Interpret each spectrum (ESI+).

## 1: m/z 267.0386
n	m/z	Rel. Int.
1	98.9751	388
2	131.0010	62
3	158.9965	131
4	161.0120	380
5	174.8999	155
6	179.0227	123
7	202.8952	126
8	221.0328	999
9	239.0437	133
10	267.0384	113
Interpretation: Likely calcium adduct ion: CaC7H15O8+. Confidence 0.75. RT = 1.2 min

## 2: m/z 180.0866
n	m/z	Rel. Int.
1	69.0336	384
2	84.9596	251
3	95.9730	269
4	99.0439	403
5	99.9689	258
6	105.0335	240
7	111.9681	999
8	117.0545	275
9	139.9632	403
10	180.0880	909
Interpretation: Small ions: 117.0545 C5H9O3+. RT = 1.2 min

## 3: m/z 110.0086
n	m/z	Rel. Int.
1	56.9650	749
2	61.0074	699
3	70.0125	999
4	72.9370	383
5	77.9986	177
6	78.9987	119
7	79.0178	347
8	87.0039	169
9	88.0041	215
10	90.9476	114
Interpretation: Unassigned. RT = 1.2 min

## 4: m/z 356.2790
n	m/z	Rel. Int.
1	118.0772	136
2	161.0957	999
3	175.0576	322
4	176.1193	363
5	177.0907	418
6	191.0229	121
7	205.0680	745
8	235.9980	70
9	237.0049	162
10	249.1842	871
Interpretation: Tentative composition C20H38NO4+. This scan alone may not settle the call. Much of the strong signal is not assigned to this ion. RT = 1.3 min

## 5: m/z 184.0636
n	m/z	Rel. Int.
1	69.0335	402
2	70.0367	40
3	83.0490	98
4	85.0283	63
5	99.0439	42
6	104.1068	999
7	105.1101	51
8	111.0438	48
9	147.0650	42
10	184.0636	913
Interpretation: Tentative composition C5H14NO4S+. Confidence 0.83. RT = 1.3 min.
Assigned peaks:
  184.0636 = C5H14NO4S+ (precursor)
  104.1068 = C5H14NO+ (SO3 lost)
  99.0439 = C5H7O2+ (H7NO2S lost)
  85.0283 = C4H5O2+ (CH9NO2S lost)
  83.0490 = C5H7O+
  69.0335 = C4H5O+

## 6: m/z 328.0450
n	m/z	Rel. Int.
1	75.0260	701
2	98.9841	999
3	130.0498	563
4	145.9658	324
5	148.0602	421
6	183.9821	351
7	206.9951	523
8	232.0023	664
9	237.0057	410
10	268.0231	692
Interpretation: Mass differences fit C2H4O2 to 268.0231. Small ions: 148.0602 C5H10NO4+, 130.0498 C5H8NO3+. RT = 1.3 min

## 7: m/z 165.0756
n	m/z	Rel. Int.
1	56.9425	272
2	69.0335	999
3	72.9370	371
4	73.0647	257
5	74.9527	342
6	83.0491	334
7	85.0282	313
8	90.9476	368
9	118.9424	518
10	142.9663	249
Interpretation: Likely formula C6H12O5 ([M+H]+, ion C6H13O5+). Much of the strong signal is not assigned to this ion. RT = 1.2 min

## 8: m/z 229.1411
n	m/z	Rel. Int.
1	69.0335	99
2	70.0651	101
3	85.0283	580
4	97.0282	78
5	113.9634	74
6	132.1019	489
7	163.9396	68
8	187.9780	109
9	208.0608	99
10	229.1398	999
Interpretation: Small ions: 70.0651 C4H8N+. Often a marker: 70.0651 (proline immonium); isomers are possible. RT = 1.3 min

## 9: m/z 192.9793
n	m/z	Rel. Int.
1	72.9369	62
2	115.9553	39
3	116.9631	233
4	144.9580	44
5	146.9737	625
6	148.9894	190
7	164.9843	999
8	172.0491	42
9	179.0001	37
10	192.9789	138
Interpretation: Reads as inorganic or metal-containing ion. Confidence 0.80. RT = 1.3 min

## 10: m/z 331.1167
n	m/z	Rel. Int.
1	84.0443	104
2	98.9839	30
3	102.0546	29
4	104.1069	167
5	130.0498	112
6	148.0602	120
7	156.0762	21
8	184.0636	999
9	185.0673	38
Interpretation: Small ions: 148.0602 C5H10NO4+, 130.0498 C5H8NO3+, 104.1069 C5H14NO+, 84.0443 C4H6NO+. Often a marker: 104.1069 (choline); isomers are possible. Candidate ion formulas, none certain: C13H20ClN4O4+ 0.11. RT = 1.3 min

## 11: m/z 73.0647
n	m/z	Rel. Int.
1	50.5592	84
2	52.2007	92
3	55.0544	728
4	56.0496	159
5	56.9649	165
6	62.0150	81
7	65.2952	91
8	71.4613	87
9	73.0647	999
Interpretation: The ion is C4H9O+. This scan alone may not settle the call. RT = 1.2 min

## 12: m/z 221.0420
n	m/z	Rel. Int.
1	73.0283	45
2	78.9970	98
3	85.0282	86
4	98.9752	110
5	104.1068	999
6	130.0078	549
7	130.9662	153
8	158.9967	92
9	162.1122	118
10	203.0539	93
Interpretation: The ion is C6H14KO6+. This ion alone may not settle the call. Much of the strong signal is not assigned to this ion. RT = 1.2 min

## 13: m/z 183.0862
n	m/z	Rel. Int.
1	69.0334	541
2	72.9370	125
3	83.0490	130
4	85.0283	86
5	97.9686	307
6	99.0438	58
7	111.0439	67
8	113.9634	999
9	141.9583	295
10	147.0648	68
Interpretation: The ion is C6H15O6+. Much of the strong signal is not assigned to this ion. RT = 1.2 min

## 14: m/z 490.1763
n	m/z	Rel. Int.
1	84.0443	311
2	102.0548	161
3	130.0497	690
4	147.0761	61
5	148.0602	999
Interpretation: Likely magnesium adduct ion: MgC17H30N4O11+. Confidence 0.56. RT = 1.3 min

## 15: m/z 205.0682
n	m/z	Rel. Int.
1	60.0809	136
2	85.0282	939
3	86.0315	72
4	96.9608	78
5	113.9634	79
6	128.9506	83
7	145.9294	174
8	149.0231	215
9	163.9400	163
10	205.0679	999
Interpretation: [M+Na]+ of C6H14O6; probably Mannitol, OCC(O)C(O)C(O)C(O)CO or a near isomer. Confidence 0.76. RT = 1.2 min.
Assigned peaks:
  205.0679 = C6H14NaO6+ (precursor)
  85.0282 = C4H5O2+
Candidates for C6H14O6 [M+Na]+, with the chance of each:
  Mannitol, OCC(O)C(O)C(O)C(O)CO, p=0.49
  2-(hydroxymethyl)pentane-1,2,3,4,5-pentol, OCC(O)C(O)C(O)(CO)CO, p=0.04
  1,2,3-tris(methylperoxy)propane, COOCC(COOC)OOC, p=0.03
  none of these, p=0.44

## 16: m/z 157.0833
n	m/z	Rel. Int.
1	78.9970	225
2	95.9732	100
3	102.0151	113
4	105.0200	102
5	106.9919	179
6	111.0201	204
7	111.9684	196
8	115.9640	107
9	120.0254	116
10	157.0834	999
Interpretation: Tentative composition C6H14NaO3+. This scan alone may not settle the call. Much of the strong signal is not assigned to this ion. RT = 1.3 min

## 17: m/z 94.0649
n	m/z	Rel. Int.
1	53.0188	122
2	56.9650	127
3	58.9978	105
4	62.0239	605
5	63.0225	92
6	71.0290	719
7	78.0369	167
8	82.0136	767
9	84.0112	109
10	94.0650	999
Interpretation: Tentative composition C6H8N+. The call may need more than this one scan. Much of the strong signal is not assigned to this ion. RT = 1.2 min

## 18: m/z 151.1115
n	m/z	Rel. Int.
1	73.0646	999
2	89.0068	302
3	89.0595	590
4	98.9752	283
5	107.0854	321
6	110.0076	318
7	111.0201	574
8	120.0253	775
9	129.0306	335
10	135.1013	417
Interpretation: Tentative composition C10H15O+. Much of the strong signal is not assigned to this ion. RT = 1.2 min

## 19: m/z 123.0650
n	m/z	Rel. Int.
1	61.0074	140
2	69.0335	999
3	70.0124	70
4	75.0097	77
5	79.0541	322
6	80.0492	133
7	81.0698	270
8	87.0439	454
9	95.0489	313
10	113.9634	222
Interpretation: Mass differences fit 2 H2O to 87.0439, 3 H2O to 69.0335. Small ions: 80.0492 C5H6N+. RT = 1.3 min

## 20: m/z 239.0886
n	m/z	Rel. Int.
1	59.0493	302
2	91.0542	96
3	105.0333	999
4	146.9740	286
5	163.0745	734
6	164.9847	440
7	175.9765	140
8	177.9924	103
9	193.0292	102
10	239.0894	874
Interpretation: Tentatively Lactone G (AA-DEG), O=C1CCCCC(=O)OCCOCCO1 (C10H16O5, [M+Na]+). This ion alone may not settle the call. Confidence 0.63. RT = 1.3 min.
Assigned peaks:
  239.0894 = C10H16NaO5+ (precursor)
  163.0745 = C10H11O2+ (H5NaO3 lost)
  105.0333 = C7H5O+
  91.0542 = C7H7+
  59.0493 = C3H7O+

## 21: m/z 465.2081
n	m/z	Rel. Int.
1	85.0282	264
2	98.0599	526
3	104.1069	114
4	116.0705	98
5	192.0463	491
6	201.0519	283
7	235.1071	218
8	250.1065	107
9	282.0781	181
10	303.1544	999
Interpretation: Likely formula C19H32N2O11 ([M+H]+, ion C19H33N2O11+). This scan alone may not settle the call. Confidence 0.79. RT = 1.3 min.
Assigned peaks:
  303.1544 = C13H23N2O6+
  250.1065 = C13H16NO4+
  235.1071 = C12H15N2O3+
  116.0705 = C5H10NO2+
  104.1069 = C5H14NO+
  98.0599 = C5H8NO+
  85.0282 = C4H5O2+
Candidates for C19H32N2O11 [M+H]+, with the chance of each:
  COC1=C(NC(CCC(N)=O)COC2OC(CO)C(O)C(O)C2O)CC(O)(CO)CC1=O, p=0.31
  COC1=C(NC(CCC(N)=O)COC2C(CO)OC(O)C(O)C2O)CC(O)(CO)CC1=O, p=0.14
  COC1=C(NC(CO)CCC(N)=O)CC(CO)(OC2C(CO)OC(O)C(O)C2O)CC1=O, p=0.03
  none of these, p=0.52

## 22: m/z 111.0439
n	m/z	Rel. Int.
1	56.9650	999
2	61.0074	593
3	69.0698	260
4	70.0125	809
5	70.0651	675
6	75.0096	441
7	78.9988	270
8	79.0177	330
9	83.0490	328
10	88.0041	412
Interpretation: Mass differences fit CO to 83.0490, CH4O to 79.0177. Small ions: 83.0490 C5H7O+, 79.0177 C5H3O+. RT = 1.2 min

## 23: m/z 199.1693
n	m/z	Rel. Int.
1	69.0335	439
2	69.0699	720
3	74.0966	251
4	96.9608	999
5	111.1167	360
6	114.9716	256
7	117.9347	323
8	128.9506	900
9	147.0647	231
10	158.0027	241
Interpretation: Likely formula C12H22O2 ([M+H]+, ion C12H23O2+). Much of the strong signal is not assigned to this ion. RT = 1.2 min

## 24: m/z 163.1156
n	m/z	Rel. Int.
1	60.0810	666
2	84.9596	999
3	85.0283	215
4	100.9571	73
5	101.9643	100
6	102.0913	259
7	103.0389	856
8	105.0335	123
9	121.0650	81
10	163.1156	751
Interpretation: The ion is C7H16NO3+. What was isolated is the M+1 isotope of that ion. Confidence 0.95. RT = 1.2 min

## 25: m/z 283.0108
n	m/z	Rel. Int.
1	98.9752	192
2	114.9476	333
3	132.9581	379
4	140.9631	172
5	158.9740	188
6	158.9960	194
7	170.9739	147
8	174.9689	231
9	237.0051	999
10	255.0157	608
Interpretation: Reads as inorganic or metal-containing ion. Confidence 0.80. RT = 1.2 min

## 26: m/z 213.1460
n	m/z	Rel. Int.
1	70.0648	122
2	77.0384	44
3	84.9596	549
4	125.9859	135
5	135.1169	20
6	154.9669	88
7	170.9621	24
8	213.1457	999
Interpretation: Reads as inorganic or metal-containing ion. Confidence 0.80. RT = 1.2 min

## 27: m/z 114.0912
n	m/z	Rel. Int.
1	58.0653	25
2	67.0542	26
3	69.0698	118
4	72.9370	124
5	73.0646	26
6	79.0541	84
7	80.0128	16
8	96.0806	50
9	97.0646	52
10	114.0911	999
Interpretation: Likely formula C6H11NO ([M+H]+, ion C6H12NO+). Confidence 0.77. RT = 1.3 min.
Assigned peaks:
  114.0911 = C6H12NO+ (precursor)
  97.0646 = C6H9O+ (NH3 lost)
  96.0806 = C6H10N+ (H2O lost)
  79.0541 = C6H7+ (H2O + NH3 lost)
  73.0646 = C4H9O+ (C2H3N lost)
  69.0698 = C5H9+ (CH3NO lost)
  67.0542 = C5H7+ (CH5NO lost)
  58.0653 = C3H8N+ (C3H4O lost)
Candidates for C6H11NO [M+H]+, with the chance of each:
  Caprolactam, OC1=NCCCCC1, p=0.14
  oxepan-2-imine, N=C1CCCCCO1, p=0.05
  none of these, p=0.81

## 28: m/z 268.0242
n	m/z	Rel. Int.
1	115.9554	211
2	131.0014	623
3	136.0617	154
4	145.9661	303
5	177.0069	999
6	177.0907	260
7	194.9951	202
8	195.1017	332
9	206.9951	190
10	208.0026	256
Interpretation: Mass differences fit C2H4O2 to 208.0026. Small ions: 136.0617 C5H6N5+. Often a marker: 136.0617 (protonated adenine); isomers are possible. RT = 1.3 min

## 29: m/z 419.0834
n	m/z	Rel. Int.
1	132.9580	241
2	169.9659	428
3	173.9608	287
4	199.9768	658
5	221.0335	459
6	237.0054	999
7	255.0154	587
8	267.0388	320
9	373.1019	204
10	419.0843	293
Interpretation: Likely iron adduct ion: FeC12H27O12+. This scan alone may not settle the call. Confidence 0.78. RT = 1.3 min

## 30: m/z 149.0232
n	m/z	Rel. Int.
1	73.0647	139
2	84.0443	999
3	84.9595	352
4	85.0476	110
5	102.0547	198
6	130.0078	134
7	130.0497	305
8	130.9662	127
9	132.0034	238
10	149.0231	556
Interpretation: Tentative composition C8H5O3+. Much of the strong signal is not assigned to this ion. RT = 1.2 min

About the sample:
Organisms in the study include: Aspergillaceae sp., Meruliaceae sp.
Instrument: Q Exactive Plus
Sample: method: reverse phase LC-MS/MS, Q Exactive Plus; material: surface swab of wetted wood coupon (microbial growth); extract: ethanol swab extract
Data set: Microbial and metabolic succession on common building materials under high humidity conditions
